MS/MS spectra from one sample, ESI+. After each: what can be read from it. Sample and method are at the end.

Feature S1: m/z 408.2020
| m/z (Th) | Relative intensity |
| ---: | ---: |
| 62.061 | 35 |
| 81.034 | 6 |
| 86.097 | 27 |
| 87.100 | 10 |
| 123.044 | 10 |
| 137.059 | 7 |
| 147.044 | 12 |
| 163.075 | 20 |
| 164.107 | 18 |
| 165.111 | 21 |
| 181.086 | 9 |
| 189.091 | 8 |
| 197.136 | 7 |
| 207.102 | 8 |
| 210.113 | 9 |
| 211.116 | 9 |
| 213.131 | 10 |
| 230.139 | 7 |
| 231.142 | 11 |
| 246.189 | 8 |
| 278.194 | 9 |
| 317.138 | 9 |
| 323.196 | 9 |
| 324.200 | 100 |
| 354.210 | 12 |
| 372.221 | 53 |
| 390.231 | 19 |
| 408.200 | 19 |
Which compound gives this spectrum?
Small ions: 164.107 C10H14NO+, 123.044 C7H7O2+, 86.097 C5H12N+, 81.034 C5H5O+, 62.061 C2H8NO+. Possible markers: 86.097 (leucine or isoleucine immonium). No formula scored well. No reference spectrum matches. The spectrum may be mixed. Observed at 332 s. Energy setting: 30.

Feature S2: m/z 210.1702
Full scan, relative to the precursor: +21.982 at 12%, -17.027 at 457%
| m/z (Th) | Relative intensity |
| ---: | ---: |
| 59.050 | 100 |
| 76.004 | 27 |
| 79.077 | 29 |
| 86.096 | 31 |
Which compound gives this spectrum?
Best ion formula, uncertain: C9H24NO4+. Another ion of the same compound would help confirm this. Estimated probability 0.88. Observed at 352 s. Energy setting: 30.
Fragment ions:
59.050 C3H7O+ loss of C6H17NO3

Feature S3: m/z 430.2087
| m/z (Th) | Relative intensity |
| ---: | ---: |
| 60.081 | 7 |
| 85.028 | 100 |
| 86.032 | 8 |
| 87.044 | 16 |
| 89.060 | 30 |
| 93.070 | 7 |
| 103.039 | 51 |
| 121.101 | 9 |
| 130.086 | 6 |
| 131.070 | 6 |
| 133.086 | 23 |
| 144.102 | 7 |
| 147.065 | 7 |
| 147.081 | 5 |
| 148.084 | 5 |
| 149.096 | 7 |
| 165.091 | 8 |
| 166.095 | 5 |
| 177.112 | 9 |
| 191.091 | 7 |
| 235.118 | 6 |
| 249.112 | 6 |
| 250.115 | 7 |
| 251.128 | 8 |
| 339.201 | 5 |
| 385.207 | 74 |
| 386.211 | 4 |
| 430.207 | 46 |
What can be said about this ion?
Small ions: 149.096 C10H13O+, 144.102 C7H14NO2+, 131.070 C6H11O3+, 130.086 C6H12NO2+, 121.101 C9H13+, 103.039 C4H7O3+, 93.070 C7H9+, 89.060 C4H9O2+, 87.044 C4H7O2+, 85.028 C4H5O2+, 60.081 C3H10N+. Possible markers: 89.060 (polyethylene glycol unit), 85.028 (the acylcarnitine marker). No formula scored well. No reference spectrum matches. The spectrum may be mixed. Observed at 360 s. Energy setting: 30.

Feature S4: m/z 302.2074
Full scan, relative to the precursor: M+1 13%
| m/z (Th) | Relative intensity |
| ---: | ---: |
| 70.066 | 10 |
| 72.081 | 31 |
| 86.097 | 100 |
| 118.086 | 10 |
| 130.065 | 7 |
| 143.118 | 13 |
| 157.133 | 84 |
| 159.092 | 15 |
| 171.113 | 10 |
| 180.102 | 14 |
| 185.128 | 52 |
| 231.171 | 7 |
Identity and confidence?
Tentatively Ala-Ile-Val, CCC(C)C(NC(=O)C(C)N)C(=O)NC(C(=O)O)C(C)C or a related isomer (C14H27N3O4, [M+H]+). Estimated probability 0.57. Observed at 344 s. Energy setting: 30.
Structure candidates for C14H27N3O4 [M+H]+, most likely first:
Ala-Ile-Val, CCC(C)C(NC(=O)C(C)N)C(=O)NC(C(=O)O)C(C)C: 57%
Ala-Leu-Val, CC(C)CC(NC(=O)C(C)N)C(=O)NC(C(=O)O)C(C)C: 6%
something else: 37%
Fragment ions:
70.066 C4H8N+
72.081 C4H10N+
86.097 C5H12N+
118.086 C5H12NO2+ loss of C9H16N2O2
130.065 C9H8N+ loss of C5H20N2O4
143.118 C7H15N2O+ loss of C7H13NO3
157.133 C8H17N2O+ loss of C6H11NO3
159.092 C10H11N2+ loss of C4H17NO4
171.113 C8H15N2O2+ loss of C6H13NO2
185.128 C9H17N2O2+ loss of C5H11NO2
231.171 C11H23N2O3+ loss of C3H5NO

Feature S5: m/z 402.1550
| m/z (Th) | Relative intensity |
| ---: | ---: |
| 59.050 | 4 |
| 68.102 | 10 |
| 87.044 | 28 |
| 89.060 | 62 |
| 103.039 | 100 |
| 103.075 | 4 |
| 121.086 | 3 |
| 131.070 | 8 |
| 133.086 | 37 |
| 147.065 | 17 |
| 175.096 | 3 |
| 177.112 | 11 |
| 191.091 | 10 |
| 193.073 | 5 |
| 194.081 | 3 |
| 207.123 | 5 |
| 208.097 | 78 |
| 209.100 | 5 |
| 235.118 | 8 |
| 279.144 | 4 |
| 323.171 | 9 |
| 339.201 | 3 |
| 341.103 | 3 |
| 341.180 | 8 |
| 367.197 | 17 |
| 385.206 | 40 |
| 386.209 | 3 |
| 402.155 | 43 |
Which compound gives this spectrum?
Candidate ion formulas, none certain: C21H24NO7+ (score 0.63, explains 74%). If C21H24NO7+: assigned ions: 208.097 C11H14NO3+, 191.091 C8H15O5+, 177.112 C8H17O4+, 147.065 C6H11O4+, 131.070 C6H11O3+, 103.039 C4H7O3+, 89.060 C4H9O2+, 87.044 C4H7O2+, 59.050 C3H7O+. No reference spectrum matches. The spectrum may be mixed. Observed at 326 s. Energy setting: 30.

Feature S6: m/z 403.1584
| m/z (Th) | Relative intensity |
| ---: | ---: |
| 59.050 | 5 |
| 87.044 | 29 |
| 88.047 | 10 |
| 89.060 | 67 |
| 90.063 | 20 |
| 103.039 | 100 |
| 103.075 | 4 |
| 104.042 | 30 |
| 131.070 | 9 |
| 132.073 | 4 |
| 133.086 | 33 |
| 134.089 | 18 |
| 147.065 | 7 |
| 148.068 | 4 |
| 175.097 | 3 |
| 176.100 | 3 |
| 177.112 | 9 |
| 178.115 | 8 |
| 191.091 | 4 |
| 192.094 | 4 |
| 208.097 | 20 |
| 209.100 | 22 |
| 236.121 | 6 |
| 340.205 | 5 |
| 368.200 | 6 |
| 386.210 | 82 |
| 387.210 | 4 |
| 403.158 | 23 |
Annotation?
Tentatively COc1ccc2c(c1OC)C(=O)OC2C1c2c(cc(O)c(O)c2OC)CCN1C or a related isomer (C21H23NO7, [M+H]+). What was isolated is the M+1 isotope of that ion. Estimated probability 0.50. The spectrum may be mixed. Observed at 359 s. Energy setting: 30.

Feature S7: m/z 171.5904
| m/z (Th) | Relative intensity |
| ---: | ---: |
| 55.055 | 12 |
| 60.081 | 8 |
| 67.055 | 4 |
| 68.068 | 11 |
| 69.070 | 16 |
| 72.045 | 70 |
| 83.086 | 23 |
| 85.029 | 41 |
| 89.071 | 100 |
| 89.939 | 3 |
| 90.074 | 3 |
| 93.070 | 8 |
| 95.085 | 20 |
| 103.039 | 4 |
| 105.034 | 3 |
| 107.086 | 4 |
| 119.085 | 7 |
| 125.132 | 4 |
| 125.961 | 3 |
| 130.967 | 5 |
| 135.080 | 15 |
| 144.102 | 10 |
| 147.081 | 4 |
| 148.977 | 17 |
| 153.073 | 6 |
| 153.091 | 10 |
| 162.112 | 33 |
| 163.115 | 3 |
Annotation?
No formula scored well. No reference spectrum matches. The spectrum may be mixed. Observed at 355 s. Energy setting: 30.

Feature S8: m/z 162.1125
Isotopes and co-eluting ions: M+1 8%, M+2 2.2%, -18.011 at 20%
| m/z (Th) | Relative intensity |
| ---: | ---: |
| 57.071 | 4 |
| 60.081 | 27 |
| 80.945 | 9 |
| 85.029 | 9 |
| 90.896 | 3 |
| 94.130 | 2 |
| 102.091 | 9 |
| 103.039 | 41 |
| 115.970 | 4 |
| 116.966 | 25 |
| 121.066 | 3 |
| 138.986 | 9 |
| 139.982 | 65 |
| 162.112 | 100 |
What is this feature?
Ion formula C7H16NO3+; adduct and structure open. Observed at 359 s. Energy setting: 30.

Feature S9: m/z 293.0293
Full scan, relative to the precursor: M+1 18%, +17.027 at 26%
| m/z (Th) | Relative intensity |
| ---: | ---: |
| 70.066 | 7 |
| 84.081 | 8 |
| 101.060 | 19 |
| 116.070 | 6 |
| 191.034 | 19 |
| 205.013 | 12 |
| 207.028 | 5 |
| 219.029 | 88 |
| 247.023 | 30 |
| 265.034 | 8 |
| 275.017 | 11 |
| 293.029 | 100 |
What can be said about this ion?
Likely formula C13H8O8 ([M+H]+, ion C13H9O8+). Estimated probability 0.82. Observed at 326 s. Energy setting: 30.
Structure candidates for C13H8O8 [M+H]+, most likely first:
Brevifolincarboxylic acid, O=C1CC(C(=O)O)c2c1oc(=O)c1cc(O)c(O)c(O)c21: 14%
O=C(O)C1Cc2c(oc(=O)c3cc(O)c(O)c(O)c23)C1=O: 12%
O=C(O)Cc1c2c3c(cc(O)c(O)c3oc1=O)C(=O)OC2: 9%
something else: 65%
Fragment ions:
191.034 C10H7O4+ loss of C3H2O4
219.029 C11H7O5+ loss of C2H2O3
247.023 C12H7O6+ loss of CH2O2
265.034 C12H9O7+ loss of CO
293.029 C13H9O8+ precursor

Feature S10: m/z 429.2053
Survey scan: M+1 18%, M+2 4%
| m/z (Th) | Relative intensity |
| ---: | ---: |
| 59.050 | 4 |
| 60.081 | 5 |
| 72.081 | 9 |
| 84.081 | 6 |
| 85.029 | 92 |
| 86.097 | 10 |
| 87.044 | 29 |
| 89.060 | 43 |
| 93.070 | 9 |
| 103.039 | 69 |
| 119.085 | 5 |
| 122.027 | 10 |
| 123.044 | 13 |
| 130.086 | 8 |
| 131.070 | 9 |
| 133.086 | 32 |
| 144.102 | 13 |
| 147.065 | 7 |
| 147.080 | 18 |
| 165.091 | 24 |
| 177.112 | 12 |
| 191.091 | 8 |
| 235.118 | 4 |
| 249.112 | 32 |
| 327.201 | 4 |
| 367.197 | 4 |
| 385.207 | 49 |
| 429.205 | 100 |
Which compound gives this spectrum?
Small ions: 147.065 C6H11O4+, 144.102 C7H14NO2+, 130.086 C6H12NO2+, 123.044 C7H7O2+, 119.085 C9H11+, 103.039 C4H7O3+, 93.070 C7H9+, 89.060 C4H9O2+, 87.044 C4H7O2+, 86.097 C5H12N+, 85.029 C4H5O2+, 84.081 C5H10N+, 72.081 C4H10N+, 60.081 C3H10N+. Possible markers: 89.060 (polyethylene glycol unit), 85.029 (the acylcarnitine marker). No formula scored well. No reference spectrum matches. Observed at 355 s. Energy setting: 30.

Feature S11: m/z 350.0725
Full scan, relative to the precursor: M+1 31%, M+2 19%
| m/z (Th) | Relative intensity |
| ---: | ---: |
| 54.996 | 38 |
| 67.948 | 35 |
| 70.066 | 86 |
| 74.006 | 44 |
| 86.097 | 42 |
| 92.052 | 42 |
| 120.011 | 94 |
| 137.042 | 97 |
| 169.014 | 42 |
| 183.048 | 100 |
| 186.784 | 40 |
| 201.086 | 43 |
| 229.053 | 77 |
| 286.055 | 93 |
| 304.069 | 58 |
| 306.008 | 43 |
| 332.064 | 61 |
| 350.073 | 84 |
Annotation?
Likely formula C13H19NO6S2 ([M+H]+, ion C13H20NO6S2+). Likely class: Carboxylic acids and derivatives. Estimated probability 0.71. Observed at 304 s. Energy setting: 30.
Fragment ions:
70.066 C4H8N+
74.006 C2H4NS+
86.097 C5H12N+
92.052 C3H10NS+
120.011 C3H6NO2S+
137.042 C8H9S+
169.014 C8H9S2+ loss of C5H11NO6
183.048 C9H11O2S+ loss of C4H9NO4S
229.053 C10H13O4S+ loss of C3H7NO2S
350.073 C13H20NO6S2+ precursor

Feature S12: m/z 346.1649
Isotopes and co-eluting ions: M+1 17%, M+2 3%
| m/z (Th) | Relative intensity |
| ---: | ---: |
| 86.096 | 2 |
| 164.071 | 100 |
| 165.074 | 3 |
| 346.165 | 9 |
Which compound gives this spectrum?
[M+H]+ of C19H23NO5, probably Tretoquinol, COc1cc(CC2NCCc3cc(O)c(O)cc32)cc(OC)c1OC. Likely class: Isoquinolines and derivatives. Estimated probability 0.72. Observed at 355 s. Energy setting: 30.
Structure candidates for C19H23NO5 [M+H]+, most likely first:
Tretoquinol, COc1cc(CC2NCCc3cc(O)c(O)cc32)cc(OC)c1OC: 72%
COc1cc(CC2CNCc3cc(O)c(O)cc32)cc(OC)c1OC: 7%
COc1cc(OC)c(OC)cc1CC1NCCc2cc(O)c(O)cc21: 3%
something else: 18%
Fragment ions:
164.071 C9H10NO2+ (piece *C1NCCc2cc(O)c(O)cc21)
346.165 C19H24NO5+ precursor

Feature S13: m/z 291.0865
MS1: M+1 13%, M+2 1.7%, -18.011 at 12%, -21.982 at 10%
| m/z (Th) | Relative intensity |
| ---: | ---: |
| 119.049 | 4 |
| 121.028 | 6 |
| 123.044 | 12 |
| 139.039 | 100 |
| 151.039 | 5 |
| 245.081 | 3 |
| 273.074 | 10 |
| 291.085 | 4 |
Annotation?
[M+H]+ of C15H14O6, probably epicatechin, Oc1cc(O)c2c(c1)OC(c1ccc(O)c(O)c1)C(O)C2. Likely class: Flavonoids. Estimated probability 0.79. Observed at 361 s. Energy setting: 30.
Structure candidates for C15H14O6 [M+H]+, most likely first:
epicatechin, Oc1cc(O)c2c(c1)OC(c1ccc(O)c(O)c1)C(O)C2: 79%
something else: 21%
Fragment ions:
121.028 C7H5O2+ loss of C8H10O4
123.044 C7H7O2+ loss of C8H8O4
139.039 C7H7O3+ loss of C8H8O3
151.039 C8H7O3+ loss of C7H8O3
291.085 C15H15O6+ precursor

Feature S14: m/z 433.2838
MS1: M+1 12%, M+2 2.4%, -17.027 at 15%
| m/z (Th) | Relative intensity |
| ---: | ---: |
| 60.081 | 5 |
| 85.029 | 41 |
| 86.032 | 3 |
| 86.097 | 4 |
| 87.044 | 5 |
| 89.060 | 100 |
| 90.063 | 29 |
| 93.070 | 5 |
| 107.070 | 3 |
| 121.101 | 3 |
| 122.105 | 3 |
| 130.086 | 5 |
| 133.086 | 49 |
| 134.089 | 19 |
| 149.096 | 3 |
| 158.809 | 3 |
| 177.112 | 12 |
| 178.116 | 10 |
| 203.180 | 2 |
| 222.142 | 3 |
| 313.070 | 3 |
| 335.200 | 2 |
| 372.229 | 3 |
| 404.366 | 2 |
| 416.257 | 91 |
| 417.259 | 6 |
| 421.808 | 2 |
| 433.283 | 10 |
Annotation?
[M+NH4]+ of C18H38O10, probably Nonaethylene glycol, OCCOCCOCCOCCOCCOCCOCCOCCOCCO. Likely class: Organooxygen compounds. What was isolated is the M+1 isotope of that ion. Estimated probability 0.82. Observed at 364 s. Energy setting: 30.

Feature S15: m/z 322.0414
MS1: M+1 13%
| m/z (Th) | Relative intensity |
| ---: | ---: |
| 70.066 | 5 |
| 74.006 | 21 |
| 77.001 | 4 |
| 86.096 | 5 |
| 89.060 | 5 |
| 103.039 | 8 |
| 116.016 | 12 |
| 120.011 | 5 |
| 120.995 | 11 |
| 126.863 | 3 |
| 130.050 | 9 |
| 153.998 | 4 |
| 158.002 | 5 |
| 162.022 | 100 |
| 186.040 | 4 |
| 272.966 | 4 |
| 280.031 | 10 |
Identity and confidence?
Candidate ion formulas, none certain: C11H16NO6S2+ (score 0.76, explains 84%). If right, neutral C11H15NO6S2, [M+H]+. If C11H16NO6S2+: peaks explained: 280.031 C9H14NO5S2+, 162.022 C5H8NO3S+, 153.998 C3H8NO2S2+, 130.050 C5H8NO3+, 120.995 C3H5O3S+, 120.011 C3H6NO2S+, 116.016 C4H6NOS+, 103.039 C4H7O3+, 89.060 C4H9O2+, 86.096 C5H12N+, 74.006 C2H4NS+, 70.066 C4H8N+. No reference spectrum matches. Observed at 304 s. Energy setting: 30.

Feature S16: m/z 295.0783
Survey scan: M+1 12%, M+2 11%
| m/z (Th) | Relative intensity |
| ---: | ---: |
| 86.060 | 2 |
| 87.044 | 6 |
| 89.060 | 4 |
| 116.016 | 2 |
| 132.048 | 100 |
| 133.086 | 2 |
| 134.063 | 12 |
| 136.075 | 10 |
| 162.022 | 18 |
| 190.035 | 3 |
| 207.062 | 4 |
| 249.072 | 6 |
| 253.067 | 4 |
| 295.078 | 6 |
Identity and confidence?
Likely formula C10H18N2O4S2 ([M+H]+, ion C10H19N2O4S2+). Likely class: Carboxylic acids and derivatives. Estimated probability 0.71. Observed at 330 s. Energy setting: 30.
Structure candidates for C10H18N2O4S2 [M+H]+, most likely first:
2-acetamido-3-(2-acetamidopropyldisulfanyl)propanoic acid, CC(=O)NC(C)CSSCC(NC(C)=O)C(=O)O: 39%
something else: 61%
Fragment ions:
87.044 C4H7O2+
132.048 C5H10NOS+ loss of C5H9NO3S
134.063 C5H12NOS+ loss of C5H7NO3S
136.075 C8H10NO+ loss of C2H9NO3S2
162.022 C5H8NO3S+ loss of C5H11NOS
249.072 C9H17N2O2S2+ loss of CH2O2
295.078 C10H19N2O4S2+ precursor

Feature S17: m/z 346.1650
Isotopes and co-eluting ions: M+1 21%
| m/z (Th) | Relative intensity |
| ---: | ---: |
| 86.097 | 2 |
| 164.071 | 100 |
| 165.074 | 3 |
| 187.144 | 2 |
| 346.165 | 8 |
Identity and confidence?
[M+H]+ of C19H23NO5, probably Tretoquinol, COc1cc(CC2NCCc3cc(O)c(O)cc32)cc(OC)c1OC. Likely class: Isoquinolines and derivatives. Estimated probability 0.72. Observed at 378 s. Energy setting: 30.
Structure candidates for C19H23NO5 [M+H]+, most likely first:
Tretoquinol, COc1cc(CC2NCCc3cc(O)c(O)cc32)cc(OC)c1OC: 72%
COc1cc(CC2CNCc3cc(O)c(O)cc32)cc(OC)c1OC: 7%
COc1cc(OC)c(OC)cc1CC1NCCc2cc(O)c(O)cc21: 3%
something else: 18%
Fragment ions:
164.071 C9H10NO2+ (piece *C1NCCc2cc(O)c(O)cc21)
346.165 C19H24NO5+ precursor

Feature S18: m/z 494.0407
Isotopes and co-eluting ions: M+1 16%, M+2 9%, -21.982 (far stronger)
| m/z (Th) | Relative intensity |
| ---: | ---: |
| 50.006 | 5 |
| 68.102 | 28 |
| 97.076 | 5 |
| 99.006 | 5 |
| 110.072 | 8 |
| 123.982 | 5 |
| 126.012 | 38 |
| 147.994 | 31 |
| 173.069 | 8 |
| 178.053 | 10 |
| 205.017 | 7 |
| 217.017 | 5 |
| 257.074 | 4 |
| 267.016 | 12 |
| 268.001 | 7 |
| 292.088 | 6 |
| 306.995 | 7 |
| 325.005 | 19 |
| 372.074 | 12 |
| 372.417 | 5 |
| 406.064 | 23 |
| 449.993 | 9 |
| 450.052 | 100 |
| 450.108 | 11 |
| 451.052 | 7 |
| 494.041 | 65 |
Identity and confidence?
Best ion formula, uncertain: C16H17N5NaO8S2+. Estimated probability 0.58. Observed at 345 s. Energy setting: 30.
Structure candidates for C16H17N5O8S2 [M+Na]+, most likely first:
ceftioxide, CON=C(C(=O)NC1C(=O)N2C(C(=O)O)=C(COC(C)=O)C[S+]([O-])C12)c1csc(N)n1: 39%
something else: 61%
Fragment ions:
97.076 C5H9N2+
99.006 C2H4NaO3+
110.072 C5H8N3+
123.982 C3H3NNaOS+
126.012 C4H4N3S+
147.994 C4H3N3NaS+
173.069 C8H10N2NaO+
178.053 C6H12NO3S+
372.074 C14H15N5NaO4S+ loss of C2H2O4S
450.052 C15H17N5NaO6S2+ loss of CO2
494.041 C16H17N5NaO8S2+ precursor

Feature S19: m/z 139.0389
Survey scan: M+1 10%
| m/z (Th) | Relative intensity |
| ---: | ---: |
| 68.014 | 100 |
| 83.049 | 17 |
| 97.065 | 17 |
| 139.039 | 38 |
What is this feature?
Ion formula C7H7O3+; adduct and structure open. Possibly formed in the source. Much of the strong signal is not assigned to this ion. Observed at 371 s. Energy setting: 30.

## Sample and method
Mass spectrometer: Thermo Scientific Q Exactive Plus
